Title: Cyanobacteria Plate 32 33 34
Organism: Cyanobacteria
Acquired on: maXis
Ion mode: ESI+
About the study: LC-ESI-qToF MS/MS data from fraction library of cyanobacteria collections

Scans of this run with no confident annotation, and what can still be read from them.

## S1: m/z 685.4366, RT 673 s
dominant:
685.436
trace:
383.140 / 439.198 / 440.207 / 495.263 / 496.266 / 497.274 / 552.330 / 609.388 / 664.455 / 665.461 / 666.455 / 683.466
Tentative composition C42H63NaO4P+.

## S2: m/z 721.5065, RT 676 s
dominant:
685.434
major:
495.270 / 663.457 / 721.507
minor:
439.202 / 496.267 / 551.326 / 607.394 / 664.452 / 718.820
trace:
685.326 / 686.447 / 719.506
Tentative composition C44H70N2O4P+. This ion alone may not settle the call. Much of the strong signal is not assigned to this ion.

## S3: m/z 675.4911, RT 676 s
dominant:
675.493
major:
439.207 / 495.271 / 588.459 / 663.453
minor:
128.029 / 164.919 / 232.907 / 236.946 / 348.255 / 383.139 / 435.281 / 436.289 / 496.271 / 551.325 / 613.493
The ion is C37H68N2NaO7+. A better scan would help confirm this.

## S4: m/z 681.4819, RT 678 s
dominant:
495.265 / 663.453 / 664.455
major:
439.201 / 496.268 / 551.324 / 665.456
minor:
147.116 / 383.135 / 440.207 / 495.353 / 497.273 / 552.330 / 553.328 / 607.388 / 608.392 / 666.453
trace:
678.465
Likely Tris(2,4-di-tert-butylphenyl)phosphate, CC(C)(C)c1ccc(OP(=O)(Oc2ccc(C(C)(C)C)cc2C(C)(C)C)Oc2ccc(C(C)(C)C)cc2C(C)(C)C)c(C(C)(C)C)c1 (C42H63O4P, [M+NH4]+). What was isolated is the M+1 isotope of that ion. Estimated probability 0.70.

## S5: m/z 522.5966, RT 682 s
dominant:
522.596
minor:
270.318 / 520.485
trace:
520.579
The ion is C36H76N+. A better scan would help confirm this.

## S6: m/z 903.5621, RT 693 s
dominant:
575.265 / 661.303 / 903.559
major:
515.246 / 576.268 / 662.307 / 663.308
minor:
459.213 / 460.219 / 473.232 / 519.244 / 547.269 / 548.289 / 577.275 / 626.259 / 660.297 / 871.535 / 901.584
Tentative composition C55H75N4O7+. A better scan would help confirm this. Estimated probability 0.74.
Annotated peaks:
548.289 C35H38N3O3+
575.265 C35H35N4O4+
577.275 C32H39N3O7+•
660.297 C41H42NO7+
661.303 C39H41N4O6+
871.535 C54H71N4O6+ (CH4O lost)
903.559 C55H75N4O7+ (precursor)

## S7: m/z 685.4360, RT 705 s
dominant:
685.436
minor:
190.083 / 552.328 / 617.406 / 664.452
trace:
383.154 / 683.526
Tentative composition C42H63NaO4P+. This ion alone may not settle the call.

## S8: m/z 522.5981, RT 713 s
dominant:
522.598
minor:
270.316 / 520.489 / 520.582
The ion is C36H76N+.

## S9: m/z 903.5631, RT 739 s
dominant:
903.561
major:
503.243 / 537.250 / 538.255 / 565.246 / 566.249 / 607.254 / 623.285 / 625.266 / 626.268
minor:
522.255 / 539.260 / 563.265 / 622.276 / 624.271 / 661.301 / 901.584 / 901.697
Tentative composition C55H75N4O7+. A better scan would help confirm this. Estimated probability 0.73.
Annotated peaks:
537.250 C32H33N4O4+
563.265 C34H35N4O4+
565.246 C33H33N4O5+
566.249 C33H34N4O5+•
607.254 C35H35N4O6+
622.276 C38H40NO7+
623.285 C36H39N4O6+
624.271 C36H38N3O7+
625.266 C35H37N4O7+
661.301 C39H41N4O6+
903.561 C55H75N4O7+ (precursor)
Ranked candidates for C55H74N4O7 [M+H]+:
C=Cc1c(C)c2cc3nc(c4c5nc(cc6[nH]c(cc1[nH]2)c(C)c6CC)C(C)=C5C(=O)OC4(O)C(=O)OC)C(CCC(=O)OCC=C(C)CCCC(C)CCCC(C)CCCC(C)C)C3C: 0.14
something else: 0.86
